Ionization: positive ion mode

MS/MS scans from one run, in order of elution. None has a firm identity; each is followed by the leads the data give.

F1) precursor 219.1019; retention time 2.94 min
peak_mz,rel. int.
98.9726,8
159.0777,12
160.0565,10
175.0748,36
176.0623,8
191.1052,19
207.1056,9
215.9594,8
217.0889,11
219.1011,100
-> Best ion formula, uncertain: C13H15O3+.

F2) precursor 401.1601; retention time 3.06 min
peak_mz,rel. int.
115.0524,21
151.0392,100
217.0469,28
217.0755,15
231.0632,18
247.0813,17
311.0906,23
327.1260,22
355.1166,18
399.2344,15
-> Likely formula C22H24O7 ([M+H]+, ion C22H25O7+).

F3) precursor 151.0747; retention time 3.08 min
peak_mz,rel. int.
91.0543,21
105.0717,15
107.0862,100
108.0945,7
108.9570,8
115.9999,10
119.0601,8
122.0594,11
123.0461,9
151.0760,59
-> Likely formula C9H10O2 ([M+H]+, ion C9H11O2+). Likely class: Benzene and substituted derivatives. This scan alone may not settle the call.
Candidates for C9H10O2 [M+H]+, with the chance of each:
3,4-Dimethylbenzoic acid, Cc1ccc(C(=O)O)cc1C, p=21%
Hydrocinnamic acid, O=C(O)CCc1ccccc1, p=8%
3,5-dimethylbenzoic acid, Cc1cc(C)cc(C(=O)O)c1, p=7%
2,3-dimethylbenzoic acid, Cc1cccc(C(=O)O)c1C, p=6%
2,4-dimethylbenzoic acid, Cc1ccc(C(=O)O)c(C)c1, p=5%
something else, p=53%
Peaks:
m/z 151.0760 C9H11O2+ precursor
m/z 107.0862 C8H11+ (CO2 lost)
m/z 91.0543 C7H7+ (C2H4O2 lost)

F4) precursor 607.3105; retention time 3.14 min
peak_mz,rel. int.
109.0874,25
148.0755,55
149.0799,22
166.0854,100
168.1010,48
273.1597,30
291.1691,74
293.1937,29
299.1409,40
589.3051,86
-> Best ion formula, uncertain: C33H43N4O7+. This scan alone may not settle the call.
Peaks:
m/z 589.3051 C33H41N4O6+ (H2O lost)
m/z 291.1691 C16H23N2O3+
m/z 273.1597 C16H21N2O2+
m/z 168.1010 C9H14NO2+
m/z 166.0854 C9H12NO2+
m/z 148.0755 C9H10NO+

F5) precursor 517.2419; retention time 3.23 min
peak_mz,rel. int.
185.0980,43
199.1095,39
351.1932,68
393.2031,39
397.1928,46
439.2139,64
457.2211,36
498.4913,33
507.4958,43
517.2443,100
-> The ion is C28H37O9+. This scan alone may not settle the call. Much of the strong signal is not assigned to this ion.

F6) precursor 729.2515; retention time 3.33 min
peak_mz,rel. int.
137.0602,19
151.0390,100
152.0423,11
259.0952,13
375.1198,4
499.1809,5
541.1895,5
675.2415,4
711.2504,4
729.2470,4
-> Likely formula C40H40O13 ([M+H]+, ion C40H41O13+).
Peaks:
m/z 729.2470 C40H41O13+ precursor
m/z 541.1895 C25H33O13+
m/z 499.1809 C23H31O12+
m/z 259.0952 C15H15O4+
m/z 151.0390 C8H7O3+
m/z 137.0602 C8H9O2+

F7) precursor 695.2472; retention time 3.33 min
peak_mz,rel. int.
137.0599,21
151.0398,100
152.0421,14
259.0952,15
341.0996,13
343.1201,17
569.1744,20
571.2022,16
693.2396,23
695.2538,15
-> The ion is C40H39O11+. This scan alone may not settle the call.
Peaks:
m/z 695.2538 C40H39O11+ precursor
m/z 341.0996 C19H17O6+
m/z 259.0952 C15H15O4+
m/z 151.0398 C8H7O3+
m/z 137.0599 C8H9O2+

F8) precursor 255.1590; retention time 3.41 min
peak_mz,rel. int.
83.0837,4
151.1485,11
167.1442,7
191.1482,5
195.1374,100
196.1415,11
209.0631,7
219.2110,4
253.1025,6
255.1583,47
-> Likely formula C14H22O4 ([M+H]+, ion C14H23O4+). This scan alone may not settle the call.
Peaks:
m/z 255.1583 C14H23O4+ precursor
m/z 195.1374 C12H19O2+ (C2H4O2 lost)
m/z 151.1485 C11H19+

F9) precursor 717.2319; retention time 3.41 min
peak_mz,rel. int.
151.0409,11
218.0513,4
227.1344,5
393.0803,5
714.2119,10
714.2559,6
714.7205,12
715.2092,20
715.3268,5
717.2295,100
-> The ion is C40H38NaO11+. Another ion of the same compound would help confirm this.

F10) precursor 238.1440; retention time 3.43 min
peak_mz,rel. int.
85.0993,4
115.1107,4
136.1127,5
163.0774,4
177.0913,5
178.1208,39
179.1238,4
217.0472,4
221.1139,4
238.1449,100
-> The ion is C13H20NO3+.

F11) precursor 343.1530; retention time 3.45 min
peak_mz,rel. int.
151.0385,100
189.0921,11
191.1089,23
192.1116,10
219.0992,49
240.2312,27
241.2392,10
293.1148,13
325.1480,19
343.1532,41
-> Likely formula C20H22O5 ([M+H]+, ion C20H23O5+).

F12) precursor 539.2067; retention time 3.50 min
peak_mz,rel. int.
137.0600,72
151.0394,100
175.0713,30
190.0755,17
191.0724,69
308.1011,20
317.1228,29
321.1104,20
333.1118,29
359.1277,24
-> No annotation.

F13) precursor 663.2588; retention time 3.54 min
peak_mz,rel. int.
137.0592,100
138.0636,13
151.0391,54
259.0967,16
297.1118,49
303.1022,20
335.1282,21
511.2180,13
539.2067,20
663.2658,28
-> Best ion formula, uncertain: C40H39O9+.
Peaks:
m/z 663.2658 C40H39O9+ precursor
m/z 539.2067 C33H31O7+
m/z 335.1282 C21H19O4+
m/z 303.1022 C20H15O3+
m/z 297.1118 C18H17O4+
m/z 259.0967 C15H15O4+
m/z 151.0391 C8H7O3+
m/z 137.0592 C8H9O2+

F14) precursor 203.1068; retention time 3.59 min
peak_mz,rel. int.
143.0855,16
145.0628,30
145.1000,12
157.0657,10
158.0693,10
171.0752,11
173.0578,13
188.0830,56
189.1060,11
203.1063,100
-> Best ion formula, uncertain: C13H15O2+.

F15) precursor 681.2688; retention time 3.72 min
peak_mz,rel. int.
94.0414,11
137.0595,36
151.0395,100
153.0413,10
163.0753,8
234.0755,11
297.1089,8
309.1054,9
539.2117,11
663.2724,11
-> Best ion formula, uncertain: C40H41O10+.
Candidates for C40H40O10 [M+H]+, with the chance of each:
Ramonanin B, (rel)-, C=C1C(c2ccc(O)c(OC)c2)OC(c2ccc(O)c(OC)c2)C12CCC1=C(C2)C(c2ccc(O)c(OC)c2)OC1c1ccc(O)c(OC)c1, p=43%
something else, p=57%
Peaks:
m/z 163.0753 C10H11O2+
m/z 151.0395 C8H7O3+
m/z 137.0595 C8H9O2+
m/z 94.0414 C6H6O+•

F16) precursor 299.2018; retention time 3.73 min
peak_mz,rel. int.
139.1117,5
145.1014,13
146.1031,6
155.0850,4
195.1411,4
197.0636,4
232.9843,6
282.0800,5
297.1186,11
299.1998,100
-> Best ion formula, uncertain: C20H27O2+. This scan alone may not settle the call.

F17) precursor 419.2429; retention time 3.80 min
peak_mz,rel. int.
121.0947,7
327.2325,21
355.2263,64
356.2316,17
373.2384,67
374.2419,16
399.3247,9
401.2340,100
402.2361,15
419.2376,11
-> Likely formula C24H34O6 ([M+H]+, ion C24H35O6+).
Candidates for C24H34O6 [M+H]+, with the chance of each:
CC(C)C1=CC23CCC4C(C)(C(=O)O)CCCC4(C)C2CC1C(C(=O)O)C3C(=O)O, p=40%
CC(C)C1=CC23CCC4C(C)(C(=O)O)CCCC4(C)C2CC1C(OC=O)C3C(=O)O, p=9%
O=C(O)C1(CCCCCc2ccc(CCCCCC3(C(=O)O)CC3)c(O)c2O)CC1, p=6%
O=C(O)C1(CCCCCCc2cc(O)cc(CCCCC3(C(=O)O)CC3)c2O)CC1, p=4%
something else, p=41%
Peaks:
m/z 419.2376 C24H35O6+ precursor
m/z 401.2340 C24H33O5+ (H2O lost)
m/z 373.2384 C23H33O4+ (CH2O2 lost)
m/z 355.2263 C23H31O3+ (CH2O2 + H2O lost)
m/z 327.2325 C22H31O2+ (C2H4O4 lost)

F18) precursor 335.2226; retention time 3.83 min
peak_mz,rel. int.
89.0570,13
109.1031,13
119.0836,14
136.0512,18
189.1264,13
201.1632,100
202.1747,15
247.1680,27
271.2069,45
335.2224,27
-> Likely formula C20H30O4 ([M+H]+, ion C20H31O4+).
Peaks:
m/z 335.2224 C20H31O4+ precursor
m/z 271.2069 C19H27O+ (CH2O2 + H2O lost)
m/z 247.1680 C16H23O2+ (C4H8O2 lost)
m/z 201.1632 C15H21+
m/z 189.1264 C13H17O+
m/z 136.0512 C8H8O2+•

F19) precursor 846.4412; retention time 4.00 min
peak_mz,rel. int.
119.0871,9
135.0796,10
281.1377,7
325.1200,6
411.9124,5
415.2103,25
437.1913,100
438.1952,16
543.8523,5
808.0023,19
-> Best ion formula, uncertain: C48H64NO12+. Another ion of the same compound would help confirm this.
Peaks:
m/z 437.1913 C33H25O+
m/z 415.2103 C24H31O6+
m/z 325.1200 C23H17O2+
m/z 281.1377 C15H21O5+
m/z 135.0796 C9H11O+

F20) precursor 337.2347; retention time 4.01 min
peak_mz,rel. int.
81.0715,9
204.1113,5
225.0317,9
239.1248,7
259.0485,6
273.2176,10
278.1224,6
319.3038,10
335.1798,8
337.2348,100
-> The ion is C18H34NaO4+. Another ion of the same compound would help confirm this.

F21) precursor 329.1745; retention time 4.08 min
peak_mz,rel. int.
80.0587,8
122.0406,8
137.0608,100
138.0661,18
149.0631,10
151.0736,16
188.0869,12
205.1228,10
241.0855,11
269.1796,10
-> The ion is C20H25O4+. This scan alone may not settle the call.

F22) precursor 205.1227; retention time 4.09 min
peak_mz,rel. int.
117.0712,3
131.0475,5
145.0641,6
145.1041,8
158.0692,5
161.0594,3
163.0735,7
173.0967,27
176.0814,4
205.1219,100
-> The ion is C13H17O2+. This scan alone may not settle the call.
Peaks:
m/z 205.1219 C13H17O2+ precursor
m/z 173.0967 C12H13O+ (CH4O lost)
m/z 161.0594 C10H9O2+ (C3H8 lost)
m/z 145.0641 C10H9O+ (C3H8O lost)

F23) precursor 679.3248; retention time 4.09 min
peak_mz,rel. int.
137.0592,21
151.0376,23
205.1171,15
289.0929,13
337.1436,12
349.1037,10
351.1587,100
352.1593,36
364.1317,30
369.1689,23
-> Best ion formula, uncertain: C40H48NaO8+. This scan alone may not settle the call.
Peaks:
m/z 364.1317 C22H20O5+•
m/z 349.1037 C19H18NaO5+
m/z 337.1436 C21H21O4+
m/z 289.0929 C12H17O8+
m/z 137.0592 C8H9O2+

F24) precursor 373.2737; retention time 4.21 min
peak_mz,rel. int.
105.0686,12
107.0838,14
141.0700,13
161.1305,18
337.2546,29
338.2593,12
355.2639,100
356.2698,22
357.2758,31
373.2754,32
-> The ion is C24H37O3+. This scan alone may not settle the call.

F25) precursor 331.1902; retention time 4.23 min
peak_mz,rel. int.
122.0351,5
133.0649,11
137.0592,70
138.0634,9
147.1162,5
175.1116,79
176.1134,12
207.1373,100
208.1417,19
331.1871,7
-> Likely dihydroguaiaretic acid, COc1cc(CC(C)C(C)Cc2ccc(O)c(OC)c2)ccc1O (C20H26O4, [M+H]+). Likely class: Dibenzylbutane lignans.
Candidates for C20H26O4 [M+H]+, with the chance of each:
dihydroguaiaretic acid, COc1cc(CC(C)C(C)Cc2ccc(O)c(OC)c2)ccc1O, p=72%
dimethylnordihydroguarierate acid, COc1ccc(CC(C)C(C)Cc2ccc(OC)c(O)c2)cc1O, p=4%
something else, p=24%
Peaks:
m/z 331.1871 C20H27O4+ precursor
m/z 207.1373 C13H19O2+
m/z 175.1116 C12H15O+
m/z 147.1162 C11H15+
m/z 137.0592 C8H9O2+
m/z 133.0649 C9H9O+

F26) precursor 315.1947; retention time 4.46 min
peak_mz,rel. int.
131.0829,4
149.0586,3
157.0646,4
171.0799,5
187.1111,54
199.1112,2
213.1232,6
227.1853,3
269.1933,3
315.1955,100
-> Tentatively CC(C)c1ccc2c(c1)C(=O)CC1C(C)(C(=O)O)CCCC21C or a related isomer (C20H26O3, [M+H]+). This scan alone may not settle the call.
Candidates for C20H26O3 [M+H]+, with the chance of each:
CC(C)c1ccc2c(c1)C(=O)CC1C(C)(C(=O)O)CCCC21C, p=40%
something else, p=60%
Peaks:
m/z 315.1955 C20H27O3+ precursor
m/z 199.1112 C14H15O+
m/z 187.1111 C13H15O+
m/z 171.0799 C12H11O+
m/z 157.0646 C11H9O+
m/z 149.0586 C9H9O2+

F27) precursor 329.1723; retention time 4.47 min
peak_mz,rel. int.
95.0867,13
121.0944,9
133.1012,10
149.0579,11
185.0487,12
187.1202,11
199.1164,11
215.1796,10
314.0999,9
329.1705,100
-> Best ion formula, uncertain: C18H26NaO4+. This scan alone may not settle the call.

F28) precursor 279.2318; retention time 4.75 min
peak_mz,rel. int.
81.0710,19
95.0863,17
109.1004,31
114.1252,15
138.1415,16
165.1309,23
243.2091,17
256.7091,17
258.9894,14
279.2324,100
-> The ion is C18H31O2+.

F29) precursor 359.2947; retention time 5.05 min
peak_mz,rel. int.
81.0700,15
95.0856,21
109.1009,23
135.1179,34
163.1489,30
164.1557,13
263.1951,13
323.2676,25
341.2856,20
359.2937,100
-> The ion is C24H39O2+.

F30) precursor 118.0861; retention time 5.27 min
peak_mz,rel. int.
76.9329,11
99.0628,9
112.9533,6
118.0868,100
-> The ion is C5H12NO2+.

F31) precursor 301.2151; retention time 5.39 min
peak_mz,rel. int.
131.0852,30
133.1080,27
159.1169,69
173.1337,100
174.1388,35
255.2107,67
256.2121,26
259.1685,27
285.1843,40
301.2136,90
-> The ion is C20H29O2+.

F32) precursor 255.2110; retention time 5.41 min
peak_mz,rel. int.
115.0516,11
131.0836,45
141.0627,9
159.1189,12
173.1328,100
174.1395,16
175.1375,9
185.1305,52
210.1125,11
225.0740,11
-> Best ion formula, uncertain: C19H27+. Possibly formed in the source. Much of the strong signal is not assigned to this ion.

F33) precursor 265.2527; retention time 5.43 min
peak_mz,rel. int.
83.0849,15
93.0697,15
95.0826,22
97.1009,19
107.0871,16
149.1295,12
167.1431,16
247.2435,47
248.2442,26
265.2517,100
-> The ion is C18H33O+.

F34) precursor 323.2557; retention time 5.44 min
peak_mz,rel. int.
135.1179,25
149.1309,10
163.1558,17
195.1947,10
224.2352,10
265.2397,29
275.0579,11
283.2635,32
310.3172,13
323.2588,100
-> Best ion formula, uncertain: C20H35O3+. This scan alone may not settle the call.
